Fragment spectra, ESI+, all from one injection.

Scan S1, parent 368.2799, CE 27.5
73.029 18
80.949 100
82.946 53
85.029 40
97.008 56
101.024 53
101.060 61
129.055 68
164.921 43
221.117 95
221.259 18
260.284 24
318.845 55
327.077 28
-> Ion formula probably C21H38NO4+. Another ion of the same compound would help confirm this. Some main peaks are unassigned, so the spectrum may be mixed. It comes off at 1.3 min.

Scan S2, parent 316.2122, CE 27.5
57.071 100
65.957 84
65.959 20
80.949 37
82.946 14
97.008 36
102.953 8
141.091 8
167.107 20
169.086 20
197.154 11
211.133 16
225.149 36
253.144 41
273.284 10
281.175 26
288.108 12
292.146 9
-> Likely formula C16H26O5 ([M+NH4]+, ion C16H30NO5+). The spectrum may be mixed. It comes off at 1.3 min.

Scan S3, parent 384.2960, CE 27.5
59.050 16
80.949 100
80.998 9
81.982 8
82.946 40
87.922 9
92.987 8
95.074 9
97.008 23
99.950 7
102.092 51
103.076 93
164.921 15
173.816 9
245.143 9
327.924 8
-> The ion is C18H42NO7+. A better scan would help confirm this. Some main peaks are unassigned, so the spectrum may be mixed. The spectrum may be mixed. It comes off at 1.4 min.

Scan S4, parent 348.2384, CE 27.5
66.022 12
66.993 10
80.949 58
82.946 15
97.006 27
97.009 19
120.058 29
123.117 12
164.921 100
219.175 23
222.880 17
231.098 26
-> Ion formula probably C17H34NO6+. This spectrum alone may not be enough to confirm it. Some main peaks are unassigned, so the spectrum may be mixed. It comes off at 1.4 min.

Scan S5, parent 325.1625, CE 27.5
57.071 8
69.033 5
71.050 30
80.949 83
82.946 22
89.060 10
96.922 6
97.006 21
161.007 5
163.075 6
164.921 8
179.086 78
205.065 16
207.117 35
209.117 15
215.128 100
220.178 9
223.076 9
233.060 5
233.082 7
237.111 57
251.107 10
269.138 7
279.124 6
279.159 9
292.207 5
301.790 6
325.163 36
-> Likely Tributyrin (C4:0), CCCC(=O)OCC(COC(=O)CCC)OC(=O)CCC (C15H26O6, [M+Na]+). The spectrum may be mixed. It comes off at 1.4 min.

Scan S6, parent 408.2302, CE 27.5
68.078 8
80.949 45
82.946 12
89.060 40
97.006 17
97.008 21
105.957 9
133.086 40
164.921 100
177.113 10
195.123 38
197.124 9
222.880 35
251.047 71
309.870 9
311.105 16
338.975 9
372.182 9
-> By mass alone: 133.086 C6H13O3+, 89.060 C4H9O2+. Often a marker: 133.086 (polyethylene glycol unit), 89.060 (polyethylene glycol unit); isomers are possible. No confident formula. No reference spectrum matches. The spectrum may be mixed. It comes off at 1.4 min.

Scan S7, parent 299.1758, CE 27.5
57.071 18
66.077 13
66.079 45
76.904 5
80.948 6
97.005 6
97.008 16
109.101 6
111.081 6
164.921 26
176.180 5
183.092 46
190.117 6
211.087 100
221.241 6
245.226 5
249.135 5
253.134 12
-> By mass alone: 111.081 C7H11O+, 109.101 C8H13+. No confident formula. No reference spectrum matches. The spectrum may be mixed. It comes off at 1.4 min.

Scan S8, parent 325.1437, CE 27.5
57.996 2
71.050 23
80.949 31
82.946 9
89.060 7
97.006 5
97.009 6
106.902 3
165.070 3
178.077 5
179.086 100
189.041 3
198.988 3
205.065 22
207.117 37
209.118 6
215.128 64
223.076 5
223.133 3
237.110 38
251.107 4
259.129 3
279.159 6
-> Likely formula C20H20O4 ([M+H]+, ion C20H21O4+). Estimated probability 0.85. The spectrum may be mixed. It comes off at 1.4 min.
Peak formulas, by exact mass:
- 251.107: C17H15O2+ (loss of C3H6O2)
- 223.076: C15H11O2+
- 209.118: C12H17O3+
- 207.117: C16H15+
- 205.065: C15H9O+
- 179.086: C14H11+
- 71.050: C4H7O+

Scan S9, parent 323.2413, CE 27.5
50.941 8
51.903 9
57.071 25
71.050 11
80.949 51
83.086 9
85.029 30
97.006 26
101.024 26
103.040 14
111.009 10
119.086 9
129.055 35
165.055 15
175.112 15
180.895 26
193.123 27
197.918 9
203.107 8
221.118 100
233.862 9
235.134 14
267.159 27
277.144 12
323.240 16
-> Ion formula probably C19H32NO3+. The selected precursor is its M+1 isotope peak. Estimated probability 0.53. The spectrum may be mixed. It comes off at 1.4 min.

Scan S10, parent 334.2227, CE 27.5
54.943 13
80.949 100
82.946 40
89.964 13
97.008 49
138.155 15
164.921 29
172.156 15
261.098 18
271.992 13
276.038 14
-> The ion is C16H32NO6+. Another ion of the same compound would help confirm this. Some main peaks are unassigned, so the spectrum may be mixed. It comes off at 1.4 min.

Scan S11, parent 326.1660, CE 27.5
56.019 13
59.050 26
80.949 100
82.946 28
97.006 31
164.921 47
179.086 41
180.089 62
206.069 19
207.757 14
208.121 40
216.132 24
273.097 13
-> The ion is C15H26NaO6+. The selected precursor is its M+1 isotope peak. The spectrum may be mixed. It comes off at 1.4 min.

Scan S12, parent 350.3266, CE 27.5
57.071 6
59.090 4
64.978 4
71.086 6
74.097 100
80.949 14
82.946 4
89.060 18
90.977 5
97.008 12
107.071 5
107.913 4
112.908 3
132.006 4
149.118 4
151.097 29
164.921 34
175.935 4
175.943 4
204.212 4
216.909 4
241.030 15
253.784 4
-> Ion formula probably C19H44NO4+. Estimated probability 0.88. The spectrum may be mixed. It comes off at 1.4 min.
Peak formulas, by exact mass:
- 151.097: C6H15O4+
- 107.071: C4H11O3+
- 71.086: C5H11+
- 57.071: C4H9+

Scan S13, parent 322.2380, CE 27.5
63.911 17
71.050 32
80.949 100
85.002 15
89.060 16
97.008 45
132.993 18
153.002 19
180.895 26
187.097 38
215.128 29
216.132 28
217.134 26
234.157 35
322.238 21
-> Ion formula probably C19H32NO3+. Some main peaks are unassigned, so the spectrum may be mixed. It comes off at 1.5 min.

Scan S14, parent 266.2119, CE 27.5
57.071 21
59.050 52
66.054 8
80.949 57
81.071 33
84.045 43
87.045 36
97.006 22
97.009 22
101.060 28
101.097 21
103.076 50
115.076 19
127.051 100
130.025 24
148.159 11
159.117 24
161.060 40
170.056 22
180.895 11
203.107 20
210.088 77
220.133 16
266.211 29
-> By mass alone: 115.076 C6H11O2+, 103.076 C5H11O2+, 101.097 C6H13O+, 101.060 C5H9O2+, 87.045 C4H7O2+, 84.045 C4H6NO+, 81.071 C6H9+. Often a marker: 84.045 (glutamate or glutamine fragment); isomers are possible. No confident formula. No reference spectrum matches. The spectrum may be mixed. It comes off at 1.5 min.

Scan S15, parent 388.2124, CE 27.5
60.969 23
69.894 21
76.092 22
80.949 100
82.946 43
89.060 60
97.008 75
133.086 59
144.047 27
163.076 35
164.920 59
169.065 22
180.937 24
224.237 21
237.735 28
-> Ion formula probably C22H30NO5+. This spectrum alone may not be enough to confirm it. Some main peaks are unassigned, so the spectrum may be mixed. It comes off at 1.5 min.

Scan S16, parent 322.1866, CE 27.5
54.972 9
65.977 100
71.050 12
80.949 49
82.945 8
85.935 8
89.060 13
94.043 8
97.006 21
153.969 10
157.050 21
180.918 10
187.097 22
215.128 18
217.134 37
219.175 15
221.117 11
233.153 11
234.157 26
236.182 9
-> By mass alone: 89.060 C4H9O2+, 71.050 C4H7O+. No confident formula. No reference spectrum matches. The spectrum may be mixed. It comes off at 1.5 min.

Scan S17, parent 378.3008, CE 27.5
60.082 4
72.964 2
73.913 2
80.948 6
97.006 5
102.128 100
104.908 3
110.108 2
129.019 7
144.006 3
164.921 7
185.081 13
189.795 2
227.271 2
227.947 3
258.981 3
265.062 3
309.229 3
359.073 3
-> By mass alone: 102.128 C6H16N+. Tentative formulas, best first: C23H40NO3+ (22% of fragment height). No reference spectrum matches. It comes off at 1.5 min.

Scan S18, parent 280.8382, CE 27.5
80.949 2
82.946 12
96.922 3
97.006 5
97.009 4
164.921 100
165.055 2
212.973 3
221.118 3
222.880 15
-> Reads as inorganic or metal-containing ion. Estimated probability 0.80. The spectrum may be mixed. It comes off at 1.5 min.

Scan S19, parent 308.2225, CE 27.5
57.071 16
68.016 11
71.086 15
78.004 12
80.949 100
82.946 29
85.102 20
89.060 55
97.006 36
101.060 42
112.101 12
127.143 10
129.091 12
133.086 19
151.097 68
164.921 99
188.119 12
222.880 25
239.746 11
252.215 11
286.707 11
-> By mass alone: 133.086 C6H13O3+, 129.091 C7H13O2+, 101.060 C5H9O2+, 89.060 C4H9O2+, 85.102 C6H13+, 71.086 C5H11+. Often a marker: 133.086 (polyethylene glycol unit), 89.060 (polyethylene glycol unit); isomers are possible. No confident formula. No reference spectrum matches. The spectrum may be mixed. It comes off at 1.5 min.

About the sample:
Organism: Homo sapiens
Acquired on: Thermo Q Exactive Orbitrap
Preparation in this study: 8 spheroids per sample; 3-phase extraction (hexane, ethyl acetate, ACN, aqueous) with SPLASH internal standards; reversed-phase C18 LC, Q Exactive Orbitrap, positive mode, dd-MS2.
Sample metadata: time: day 6; extract: hexane phase; strain: TERT-hWA; treatment: adipogenic differentiation cocktail; method: hexane phase; reversed phase C18; positive mode; material: Adipocyte spheroids
Data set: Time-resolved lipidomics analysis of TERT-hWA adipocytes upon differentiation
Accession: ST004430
